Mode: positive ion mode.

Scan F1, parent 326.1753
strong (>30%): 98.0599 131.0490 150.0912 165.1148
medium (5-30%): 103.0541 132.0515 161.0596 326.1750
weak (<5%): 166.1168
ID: Likely O=C(C=CC=CCCC=Cc1ccc2c(c1)OCO2)N1CCCC1 (C20H23NO3, [M+H]+). Retention time: 6.6 min.
Chance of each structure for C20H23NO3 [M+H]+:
  70% O=C(C=CC=CCCC=Cc1ccc2c(c1)OCO2)N1CCCC1
  30% other
Peak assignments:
  m/z 326.1750 C20H24NO3+ (precursor)
  m/z 165.1148 C10H15NO+•
  m/z 161.0596 C10H9O2+ (*CC=Cc1ccc2c(c1)OCO2)
  m/z 150.0912 C9H12NO+ (*C=CC=CC(=O)N1CCCC1)
  m/z 131.0490 C9H7O+
  m/z 103.0541 C8H7+
  m/z 98.0599 C5H8NO+ (*C(=O)N1CCCC1)

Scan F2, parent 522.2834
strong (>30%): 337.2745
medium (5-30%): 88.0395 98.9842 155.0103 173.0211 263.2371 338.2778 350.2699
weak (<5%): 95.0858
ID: Probably LPS 18:2, C24H44NO9P, as [M+H]+. Retention time: 6.7 min.
Peak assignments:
  m/z 350.2699 C21H36NO3+
  m/z 337.2745 C21H37O3+
  m/z 263.2371 C18H31O+
  m/z 173.0211 C3H10O6P+
  m/z 155.0103 C3H8O5P+
  m/z 98.9842 H4O4P+
  m/z 95.0858 C7H11+
  m/z 88.0395 C3H6NO2+

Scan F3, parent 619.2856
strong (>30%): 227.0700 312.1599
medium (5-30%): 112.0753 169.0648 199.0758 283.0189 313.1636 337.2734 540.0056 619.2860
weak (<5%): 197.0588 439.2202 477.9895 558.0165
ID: A weak lead: LPI 18:2, C27H49O12P, [M+Na]+. This scan alone may not settle the call. Retention time: 6.6 min.
Peak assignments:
  m/z 619.2860 C27H49NaO12P+ (precursor)
  m/z 439.2202 C21H37NaO6P+
  m/z 337.2734 C21H37O3+
  m/z 283.0189 C6H13NaO9P+
  m/z 227.0700 C14H11O3+
  m/z 199.0758 C13H11O2+
  m/z 197.0588 C13H9O2+
  m/z 169.0648 C12H9O+

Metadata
Source given for the study: food metagenome
Acquired on: maXis
Sample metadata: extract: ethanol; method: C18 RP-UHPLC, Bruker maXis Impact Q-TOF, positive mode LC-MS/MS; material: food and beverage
Study: Global Foodomics dataset 3500
Tags: food
